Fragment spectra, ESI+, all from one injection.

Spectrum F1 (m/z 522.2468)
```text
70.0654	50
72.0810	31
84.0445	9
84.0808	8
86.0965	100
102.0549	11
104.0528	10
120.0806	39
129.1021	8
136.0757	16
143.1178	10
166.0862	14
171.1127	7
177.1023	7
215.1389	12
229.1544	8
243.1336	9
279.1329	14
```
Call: Best ion formula, uncertain: C25H36N3O9+. The call may need more than this one scan. Confidence 0.54. Retention 128 s.
Annotated peaks: 70.0654 C4H8N+ | 72.0810 C4H10N+ | 84.0445 C4H6NO+ | 84.0808 C5H10N+ | 86.0965 C5H12N+ | 102.0549 C4H8NO2+ | 136.0757 C8H10NO+ | 143.1178 C7H15N2O+ | 166.0862 C9H12NO2+ | 171.1127 C8H15N2O2+ | 177.1023 C10H13N2O+ | 215.1389 C10H19N2O3+ | 229.1544 C11H21N2O3+ | 243.1336 C11H19N2O4+ | 279.1329 C14H19N2O4+

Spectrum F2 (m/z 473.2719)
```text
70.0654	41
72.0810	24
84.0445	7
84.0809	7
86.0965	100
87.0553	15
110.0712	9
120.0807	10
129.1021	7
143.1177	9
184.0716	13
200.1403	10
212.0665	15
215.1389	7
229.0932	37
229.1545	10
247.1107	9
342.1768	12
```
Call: Likely formula C20H36N6O7 ([M+H]+, ion C20H37N6O7+). Confidence 0.86. Retention 129 s.
Annotated peaks: 70.0654 C4H8N+ | 72.0810 C4H10N+ | 84.0445 C4H6NO+ | 84.0809 C5H10N+ | 86.0965 C5H12N+ | 87.0553 C3H7N2O+ | 110.0712 C5H8N3+ | 143.1177 C7H15N2O+ | 184.0716 C7H10N3O3+ | 212.0665 C8H10N3O4+ | 215.1389 C10H19N2O3+ | 229.0932 C8H13N4O4+ | 229.1545 C11H21N2O3+ | 342.1768 C14H24N5O5+

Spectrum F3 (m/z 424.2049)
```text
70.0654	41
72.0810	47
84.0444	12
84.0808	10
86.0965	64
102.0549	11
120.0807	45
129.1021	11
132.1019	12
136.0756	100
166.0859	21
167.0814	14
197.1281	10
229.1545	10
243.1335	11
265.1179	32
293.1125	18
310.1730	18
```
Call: Tentatively Tyr-Ile-Glu, CCC(C)C(NC(=O)C(N)Cc1ccc(O)cc1)C(=O)NC(CCC(=O)O)C(=O)O or a related isomer (C20H29N3O7, [M+H]+). Confidence 0.51. Retention 130 s.
Annotated peaks: 70.0654 C4H8N+ | 72.0810 C4H10N+ | 84.0444 C4H6NO+ | 84.0808 C5H10N+ | 86.0965 C5H12N+ | 102.0549 C4H8NO2+ | 132.1019 C6H14NO2+ | 136.0756 C8H10NO+ | 166.0859 C9H12NO2+ | 167.0814 C8H11N2O2+ | 197.1281 C10H17N2O2+ | 229.1545 C11H21N2O3+ | 243.1335 C11H19N2O4+ | 265.1179 C13H17N2O4+ | 293.1125 C14H17N2O5+

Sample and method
Species: Mus musculus
MS platform: Q Exactive
Study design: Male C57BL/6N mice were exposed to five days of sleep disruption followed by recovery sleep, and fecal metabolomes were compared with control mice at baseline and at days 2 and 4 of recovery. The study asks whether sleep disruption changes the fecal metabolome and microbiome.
Method: C18 UHPLC, Q Exactive, positive mode
Strain: C57BL/6N
Material: feces
Dataset: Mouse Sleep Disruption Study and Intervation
Tags: Sleep Disruption
